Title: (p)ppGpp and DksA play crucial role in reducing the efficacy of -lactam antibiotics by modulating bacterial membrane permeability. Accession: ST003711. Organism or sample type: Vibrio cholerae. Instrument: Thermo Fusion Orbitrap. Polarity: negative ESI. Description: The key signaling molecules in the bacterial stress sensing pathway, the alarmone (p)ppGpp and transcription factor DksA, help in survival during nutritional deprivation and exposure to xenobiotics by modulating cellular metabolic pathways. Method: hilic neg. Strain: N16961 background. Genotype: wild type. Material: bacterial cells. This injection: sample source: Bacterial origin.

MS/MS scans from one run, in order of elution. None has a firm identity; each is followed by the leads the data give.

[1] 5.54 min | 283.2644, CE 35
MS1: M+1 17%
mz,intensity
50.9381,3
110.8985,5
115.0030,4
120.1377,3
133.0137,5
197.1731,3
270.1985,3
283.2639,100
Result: Best ion formula, uncertain: C18H35O2-.

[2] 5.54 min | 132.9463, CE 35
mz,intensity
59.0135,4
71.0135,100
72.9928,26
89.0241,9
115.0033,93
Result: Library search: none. Formula: undetermined. The spectrum may be mixed.

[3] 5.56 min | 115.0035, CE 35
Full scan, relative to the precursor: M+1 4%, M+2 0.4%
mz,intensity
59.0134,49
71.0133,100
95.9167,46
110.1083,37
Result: Best ion formula, uncertain: C4H3O4-. (p = 0.89).
Ranked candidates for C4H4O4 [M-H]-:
- Fumaric acid, O=C(O)C=CC(=O)O (26%)
- not listed (74%)
Peak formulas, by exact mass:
- m/z 59.0134 C2H3O2- (loss of C2O2)
- m/z 71.0133 C3H3O2- (loss of CO2)

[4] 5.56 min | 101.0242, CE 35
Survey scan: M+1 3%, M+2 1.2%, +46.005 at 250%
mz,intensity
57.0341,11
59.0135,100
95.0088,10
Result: Best ion formula, uncertain: C4H5O3-. (p = 0.65).
Peak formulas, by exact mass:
- m/z 57.0341 C3H5O- (loss of CO2)
- m/z 59.0135 C2H3O2- (loss of C2H2O)

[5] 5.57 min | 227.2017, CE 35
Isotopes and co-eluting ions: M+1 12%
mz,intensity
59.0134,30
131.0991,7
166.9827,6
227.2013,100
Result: Likely formula C14H28O2 ([M-H]-, ion C14H27O2-). (p = 0.74).
Ranked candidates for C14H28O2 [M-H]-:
- Dodecyl acetate, CCCCCCCCCCCCOC(C)=O (25%)
- not listed (75%)
Peak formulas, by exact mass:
- m/z 59.0134 C2H3O2- (loss of C12H24)
- m/z 227.2013 precursor

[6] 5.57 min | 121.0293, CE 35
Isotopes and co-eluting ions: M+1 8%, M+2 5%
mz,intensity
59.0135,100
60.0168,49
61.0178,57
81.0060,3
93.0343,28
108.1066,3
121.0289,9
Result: Likely formula C7H6O2 ([M-H]-, ion C7H5O2-).

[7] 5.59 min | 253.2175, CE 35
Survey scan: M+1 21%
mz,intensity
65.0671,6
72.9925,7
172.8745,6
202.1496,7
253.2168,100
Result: Best ion formula, uncertain: C16H29O2-. This scan alone may not settle the call.

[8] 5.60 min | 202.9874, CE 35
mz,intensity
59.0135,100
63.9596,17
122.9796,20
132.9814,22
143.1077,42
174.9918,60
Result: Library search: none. Formula: undetermined. Losses from the precursor: CO to 174.9918.

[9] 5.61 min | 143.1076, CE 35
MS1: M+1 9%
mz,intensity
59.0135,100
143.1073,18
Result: Likely formula C8H16O2 ([M-H]-, ion C8H15O2-). This scan alone may not settle the call. (p = 0.74).
Ranked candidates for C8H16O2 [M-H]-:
- Hexyl acetate, CCCCCCOC(C)=O (22%)
- not listed (78%)
Peak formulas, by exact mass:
- m/z 59.0135 C2H3O2- (loss of C6H12)
- m/z 143.1073 precursor

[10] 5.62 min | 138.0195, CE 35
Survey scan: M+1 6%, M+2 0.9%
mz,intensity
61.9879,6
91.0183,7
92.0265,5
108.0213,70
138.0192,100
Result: Likely formula C6H5NO3 ([M-H]-, ion C6H4NO3-).

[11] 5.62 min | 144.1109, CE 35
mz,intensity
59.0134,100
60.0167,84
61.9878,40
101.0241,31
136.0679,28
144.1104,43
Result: The ion is C8H15O2-. The selected precursor is its M+1 isotope peak.

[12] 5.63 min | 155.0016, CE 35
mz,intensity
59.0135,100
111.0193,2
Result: Best ion formula, uncertain: C3H7O5S-. The call may need more than this one scan. (p = 0.77).
Ranked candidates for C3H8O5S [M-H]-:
- LLQ, O=S(=O)(O)CC(O)CO (45%)
- 2,2-dihydroxypropane-1-sulfonic acid, CC(O)(O)CS(=O)(=O)O (3%)
- not listed (52%)
Peak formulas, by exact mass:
- m/z 59.0135 C2H3O2- (loss of CH4O3S)

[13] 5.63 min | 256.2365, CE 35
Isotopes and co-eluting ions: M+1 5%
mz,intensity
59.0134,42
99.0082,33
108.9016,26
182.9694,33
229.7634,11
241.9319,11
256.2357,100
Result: The ion is C16H31O2-. The selected precursor is its M+1 isotope peak.

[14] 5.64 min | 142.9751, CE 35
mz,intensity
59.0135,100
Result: Best ion formula, uncertain: C2H4ClO5-. This ion alone may not settle the call. (p = 0.81) The spectrum may be mixed.

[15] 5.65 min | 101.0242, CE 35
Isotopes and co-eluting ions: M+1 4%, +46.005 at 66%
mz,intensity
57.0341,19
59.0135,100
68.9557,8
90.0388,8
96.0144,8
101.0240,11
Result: Best ion formula, uncertain: C4H5O3-. (p = 0.89).
Peak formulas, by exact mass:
- m/z 57.0341 C3H5O- (loss of CO2)
- m/z 59.0135 C2H3O2- (loss of C2H2O)
- m/z 101.0240 precursor

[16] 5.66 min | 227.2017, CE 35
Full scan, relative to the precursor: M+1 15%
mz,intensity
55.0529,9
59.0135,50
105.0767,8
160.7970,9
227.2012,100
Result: Likely formula C14H28O2 ([M-H]-, ion C14H27O2-). (p = 0.76).
Ranked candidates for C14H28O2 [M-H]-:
- Dodecyl acetate, CCCCCCCCCCCCOC(C)=O (23%)
- not listed (77%)
Peak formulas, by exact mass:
- m/z 59.0135 C2H3O2- (loss of C12H24)
- m/z 227.2012 precursor

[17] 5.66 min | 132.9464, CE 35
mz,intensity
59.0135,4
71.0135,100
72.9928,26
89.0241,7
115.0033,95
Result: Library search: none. Formula: undetermined. The spectrum may be mixed.

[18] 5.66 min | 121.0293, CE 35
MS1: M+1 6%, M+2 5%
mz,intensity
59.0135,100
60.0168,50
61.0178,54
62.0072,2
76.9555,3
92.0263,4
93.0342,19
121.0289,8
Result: Likely formula C7H6O2 ([M-H]-, ion C7H5O2-).

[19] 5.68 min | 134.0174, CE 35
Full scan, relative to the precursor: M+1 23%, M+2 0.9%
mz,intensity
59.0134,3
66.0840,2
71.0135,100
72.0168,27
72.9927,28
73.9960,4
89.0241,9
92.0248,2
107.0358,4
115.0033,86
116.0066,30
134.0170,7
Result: [M-H]- of C4H6O5, probably Malic acid, O=C(O)CC(O)C(=O)O. The selected precursor is its M+1 isotope peak. (p = 0.77)

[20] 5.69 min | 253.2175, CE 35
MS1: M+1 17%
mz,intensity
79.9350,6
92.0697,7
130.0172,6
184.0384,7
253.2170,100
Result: Best ion formula, uncertain: C16H29O2-.

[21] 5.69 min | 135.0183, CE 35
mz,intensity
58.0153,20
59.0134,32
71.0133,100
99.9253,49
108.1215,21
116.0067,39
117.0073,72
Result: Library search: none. Formula: undetermined. Losses from the precursor: H2O to 117.0073. The spectrum may be mixed.

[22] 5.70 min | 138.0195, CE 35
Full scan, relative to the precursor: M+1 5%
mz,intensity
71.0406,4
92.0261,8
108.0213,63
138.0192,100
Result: Tentatively 4-Nitrophenol, O=[N+]([O-])c1ccc(O)cc1 (C6H5NO3, [M-H]-).

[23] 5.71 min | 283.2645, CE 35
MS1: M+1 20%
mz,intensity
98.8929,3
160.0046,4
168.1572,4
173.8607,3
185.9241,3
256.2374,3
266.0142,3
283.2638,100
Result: Best ion formula, uncertain: C18H35O2-.

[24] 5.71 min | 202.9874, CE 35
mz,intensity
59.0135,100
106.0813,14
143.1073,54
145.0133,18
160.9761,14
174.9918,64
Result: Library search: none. Formula: undetermined. Losses from the precursor: CO to 174.9918, C2H2O to 160.9761.

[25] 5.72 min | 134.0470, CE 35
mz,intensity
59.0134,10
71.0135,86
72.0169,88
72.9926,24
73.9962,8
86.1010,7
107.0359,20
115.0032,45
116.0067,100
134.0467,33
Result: Best ion formula, uncertain: C5H4N5-. Some main peaks are unassigned, so the spectrum may be mixed. The spectrum may be mixed.
